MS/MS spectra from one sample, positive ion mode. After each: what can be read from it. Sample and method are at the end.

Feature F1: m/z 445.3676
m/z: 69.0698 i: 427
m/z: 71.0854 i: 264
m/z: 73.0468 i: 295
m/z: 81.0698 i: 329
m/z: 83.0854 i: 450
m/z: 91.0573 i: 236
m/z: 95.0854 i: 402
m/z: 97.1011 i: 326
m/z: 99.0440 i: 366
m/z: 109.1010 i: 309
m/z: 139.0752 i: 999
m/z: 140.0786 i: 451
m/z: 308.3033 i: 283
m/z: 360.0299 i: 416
Ion formula probably C29H49O3+. RT 1246 s.
Possible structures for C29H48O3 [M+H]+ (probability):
0.19 CC(=O)OC1CCC2(C)C3CCC4(C)C(C(C)CCCC(C)C)CCC4C3CC3OC32C1
0.08 CC(C)CCCC(C)C1CCC2C3CC4OC45CC4(CCC5(C)C3CCC12C)OCCO4
0.73 none of these
Peak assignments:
69.0698 = C5H9+
71.0854 = C5H11+
81.0698 = C6H9+
83.0854 = C6H11+
95.0854 = C7H11+
97.1011 = C7H13+
99.0440 = C5H7O2+
109.1010 = C8H13+
139.0752 = C8H11O2+

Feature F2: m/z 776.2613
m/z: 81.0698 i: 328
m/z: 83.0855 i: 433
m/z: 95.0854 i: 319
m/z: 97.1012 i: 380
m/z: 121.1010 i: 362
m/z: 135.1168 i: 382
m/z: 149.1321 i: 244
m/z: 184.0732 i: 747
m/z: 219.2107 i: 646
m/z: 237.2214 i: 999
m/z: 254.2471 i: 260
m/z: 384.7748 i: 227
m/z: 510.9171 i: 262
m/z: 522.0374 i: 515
Low-mass fragments fit 149.1321 C11H17+, 135.1168 C10H15+, 121.1010 C9H13+, 97.1012 C7H13+, 95.0854 C7H11+, 83.0855 C6H11+, 81.0698 C6H9+. RT 1249 s.

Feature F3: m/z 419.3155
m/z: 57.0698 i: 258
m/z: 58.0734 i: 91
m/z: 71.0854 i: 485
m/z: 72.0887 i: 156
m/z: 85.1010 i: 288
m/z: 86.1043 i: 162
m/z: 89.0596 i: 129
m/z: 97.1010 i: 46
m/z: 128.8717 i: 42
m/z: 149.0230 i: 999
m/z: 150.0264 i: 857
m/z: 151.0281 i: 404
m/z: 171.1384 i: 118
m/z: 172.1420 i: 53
Likely formula C26H42O4 ([M+H]+, ion C26H43O4+). RT 1253 s.
Possible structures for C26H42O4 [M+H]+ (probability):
0.30 Diisononyl phthalate, CC(C)CCCCCCOC(=O)c1ccccc1C(=O)OCCCCCCC(C)C
0.08 Bis(3,5,5-trimethylhexyl) phthalate, CC(CCOC(=O)c1ccccc1C(=O)OCCC(C)CC(C)(C)C)CC(C)(C)C
0.05 Dinonyl phthalate, CCCCCCCCCOC(=O)c1ccccc1C(=O)OCCCCCCCCC
0.57 none of these
Peak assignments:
57.0698 = C4H9+
71.0854 = C5H11+
85.1010 = C6H13+
97.1010 = C7H13+
149.0230 = C8H5O3+
171.1384 = C10H19O2+

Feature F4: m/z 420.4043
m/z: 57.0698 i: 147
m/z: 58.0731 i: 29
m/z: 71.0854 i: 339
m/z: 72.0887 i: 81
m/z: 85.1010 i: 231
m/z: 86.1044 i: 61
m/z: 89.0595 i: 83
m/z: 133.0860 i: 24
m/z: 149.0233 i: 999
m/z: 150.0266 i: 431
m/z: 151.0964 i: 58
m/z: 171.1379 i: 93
Likely formula C24H50O4 ([M+NH4]+, ion C24H54NO4+). RT 1252 s.

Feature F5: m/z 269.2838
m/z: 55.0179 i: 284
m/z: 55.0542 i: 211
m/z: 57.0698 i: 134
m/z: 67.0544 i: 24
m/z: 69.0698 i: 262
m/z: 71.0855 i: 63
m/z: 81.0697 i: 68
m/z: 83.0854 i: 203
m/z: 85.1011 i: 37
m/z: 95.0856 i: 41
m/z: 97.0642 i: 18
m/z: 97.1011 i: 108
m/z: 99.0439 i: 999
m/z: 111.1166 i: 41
Ion formula probably C18H37O+. RT 1246 s.

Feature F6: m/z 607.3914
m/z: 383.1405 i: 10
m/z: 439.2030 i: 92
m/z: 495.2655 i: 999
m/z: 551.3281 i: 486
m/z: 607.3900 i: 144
Likely formula C38H55O4P ([M+H]+, ion C38H56O4P+). Likely class: Organic phosphoric acids and derivatives. RT 1248 s.
Possible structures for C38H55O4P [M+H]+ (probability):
0.16 CC(C)(C)c1ccc(OP(=O)(Oc2ccc(C(C)(C)C)cc2C(C)(C)C)Oc2ccc(C(C)(C)C)cc2C(C)(C)C)cc1 (in silico)
0.04 (2-tert-butylphenyl) bis(2,4-ditert-butylphenyl) phosphate, CC(C)(C)c1ccc(OP(=O)(Oc2ccccc2C(C)(C)C)Oc2ccc(C(C)(C)C)cc2C(C)(C)C)c(C(C)(C)C)c1
0.80 none of these
Peak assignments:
439.2030 = C26H32O4P+
495.2655 = C30H40O4P+
551.3281 = C34H48O4P+
607.3900 = precursor

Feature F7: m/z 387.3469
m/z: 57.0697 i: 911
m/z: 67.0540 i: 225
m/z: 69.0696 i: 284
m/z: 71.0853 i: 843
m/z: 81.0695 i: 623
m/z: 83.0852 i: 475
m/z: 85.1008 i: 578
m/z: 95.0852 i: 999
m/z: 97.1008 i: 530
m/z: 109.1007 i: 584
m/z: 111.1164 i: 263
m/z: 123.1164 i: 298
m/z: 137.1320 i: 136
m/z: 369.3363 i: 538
A weak lead: MG 20:0, C23H46O4, [M+H]+. RT 1246 s.
Peak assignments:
57.0697 = C4H9+
67.0540 = C5H7+
69.0696 = C5H9+
71.0853 = C5H11+
81.0695 = C6H9+
83.0852 = C6H11+
85.1008 = C6H13+
95.0852 = C7H11+
97.1008 = C7H13+
109.1007 = C8H13+
111.1164 = C8H15+
123.1164 = C9H15+
137.1320 = C10H17+
369.3363 = C23H45O3+

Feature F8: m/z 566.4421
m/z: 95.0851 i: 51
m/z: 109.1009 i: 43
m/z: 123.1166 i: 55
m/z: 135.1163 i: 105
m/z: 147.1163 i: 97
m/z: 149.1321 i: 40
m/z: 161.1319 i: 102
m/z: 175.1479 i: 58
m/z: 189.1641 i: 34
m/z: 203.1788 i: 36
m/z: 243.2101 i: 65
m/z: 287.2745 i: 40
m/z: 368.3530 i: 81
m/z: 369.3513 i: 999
Tentatively cholesteryl galactoside, CC(C)CCCC(C)C1CCC2C3CC=C4CC(OC5OC(CO)C(O)C(O)C5O)CCC4(C)C3CCC12C or a related isomer (C33H56O6, [M+NH4]+). RT 1247 s.
Possible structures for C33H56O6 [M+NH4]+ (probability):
0.40 cholesteryl galactoside, CC(C)CCCC(C)C1CCC2C3CC=C4CC(OC5OC(CO)C(O)C(O)C5O)CCC4(C)C3CCC12C
0.04 CC(C)CCCC(C)C1CCC2C3CC=C4C(OC5OC(CO)C(O)C(O)C5O)CCCC4(C)C3CCC12C
0.03 CC(C)CCCC(C)C1CCC2C3CC=C4CC(OCC(=O)OC(CO)(CO)CO)CCC4(C)C3CCC12C
0.53 none of these
Peak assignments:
95.0851 = C7H11+
109.1009 = C8H13+
123.1166 = C9H15+
135.1163 = C10H15+
147.1163 = C11H15+
161.1319 = C12H17+
175.1479 = C13H19+
243.2101 = C18H27+
369.3513 = C27H45+

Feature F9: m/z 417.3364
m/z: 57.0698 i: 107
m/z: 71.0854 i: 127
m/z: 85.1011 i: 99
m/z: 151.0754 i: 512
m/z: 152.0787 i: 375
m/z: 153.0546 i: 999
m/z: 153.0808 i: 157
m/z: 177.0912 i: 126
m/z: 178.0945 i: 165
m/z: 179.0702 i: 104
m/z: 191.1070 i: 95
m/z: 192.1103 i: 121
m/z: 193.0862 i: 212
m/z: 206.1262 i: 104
Ion formula probably C27H45O3+. RT 1251 s.
Peak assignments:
57.0698 = C4H9+
71.0854 = C5H11+
85.1011 = C6H13+
151.0754 = C9H11O2+
153.0546 = C8H9O3+
177.0912 = C11H13O2+
179.0702 = C10H11O3+
191.1070 = C12H15O2+
193.0862 = C11H13O3+

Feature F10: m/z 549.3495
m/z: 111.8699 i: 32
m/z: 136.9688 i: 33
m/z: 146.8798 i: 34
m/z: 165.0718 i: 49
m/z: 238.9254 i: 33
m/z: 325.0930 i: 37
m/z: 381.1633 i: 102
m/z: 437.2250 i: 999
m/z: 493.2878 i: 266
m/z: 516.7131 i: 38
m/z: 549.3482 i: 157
Unknown. RT 1252 s.

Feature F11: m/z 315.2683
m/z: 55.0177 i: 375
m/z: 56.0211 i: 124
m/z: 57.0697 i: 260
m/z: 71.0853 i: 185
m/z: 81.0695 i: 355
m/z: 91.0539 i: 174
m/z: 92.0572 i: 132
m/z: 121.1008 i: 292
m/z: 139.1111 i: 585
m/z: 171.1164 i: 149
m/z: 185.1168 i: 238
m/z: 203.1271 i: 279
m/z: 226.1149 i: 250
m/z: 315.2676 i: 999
Ion formula probably C22H35O+. RT 1247 s.
Peak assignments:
55.0177 = C3H3O+
57.0697 = C4H9+
71.0853 = C5H11+
81.0695 = C6H9+
91.0539 = C7H7+
121.1008 = C9H13+
139.1111 = C9H15O+
171.1164 = C13H15+
315.2676 = precursor

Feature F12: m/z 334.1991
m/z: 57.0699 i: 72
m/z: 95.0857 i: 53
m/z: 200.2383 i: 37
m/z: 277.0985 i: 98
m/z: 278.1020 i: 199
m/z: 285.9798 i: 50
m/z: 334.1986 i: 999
Ion formula probably C17H29NNaO4+. This ion alone may not settle the call. RT 1253 s.

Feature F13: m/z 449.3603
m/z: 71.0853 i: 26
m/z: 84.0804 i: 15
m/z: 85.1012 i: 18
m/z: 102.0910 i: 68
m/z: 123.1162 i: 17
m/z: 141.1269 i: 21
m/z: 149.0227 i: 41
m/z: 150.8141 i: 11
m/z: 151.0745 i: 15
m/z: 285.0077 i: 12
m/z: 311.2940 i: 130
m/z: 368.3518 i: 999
Composition C26H50NaO4+; not identified further. This ion alone may not settle the call. Much of the strong signal is not assigned to this ion. RT 1254 s.

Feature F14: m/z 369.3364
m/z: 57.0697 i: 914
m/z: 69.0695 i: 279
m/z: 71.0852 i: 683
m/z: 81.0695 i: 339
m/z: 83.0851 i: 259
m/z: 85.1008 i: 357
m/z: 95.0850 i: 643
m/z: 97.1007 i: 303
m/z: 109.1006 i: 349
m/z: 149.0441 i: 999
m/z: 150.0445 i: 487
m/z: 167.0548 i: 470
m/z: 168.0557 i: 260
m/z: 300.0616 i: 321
Likely formula C23H44O3 ([M+H]+, ion C23H45O3+). RT 1248 s.
Peak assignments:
57.0697 = C4H9+
69.0695 = C5H9+
71.0852 = C5H11+
81.0695 = C6H9+
83.0851 = C6H11+
85.1008 = C6H13+
95.0850 = C7H11+
97.1007 = C7H13+
109.1006 = C8H13+

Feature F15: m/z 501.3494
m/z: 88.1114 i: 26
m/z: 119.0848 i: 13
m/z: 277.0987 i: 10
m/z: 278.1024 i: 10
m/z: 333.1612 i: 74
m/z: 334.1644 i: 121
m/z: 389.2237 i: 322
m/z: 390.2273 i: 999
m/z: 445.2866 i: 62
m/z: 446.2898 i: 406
Composition C31H50O3P+; not identified further. This scan alone may not settle the call. Much of the strong signal is not assigned to this ion. RT 1255 s.

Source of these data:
Sample origin: Homo sapiens
Mass spectrometer: Orbitrap Eclipse
Material: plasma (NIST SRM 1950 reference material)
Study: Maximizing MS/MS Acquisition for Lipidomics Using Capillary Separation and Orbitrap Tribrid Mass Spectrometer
Keywords: lipidomics, nanoLC, tribrid instrument
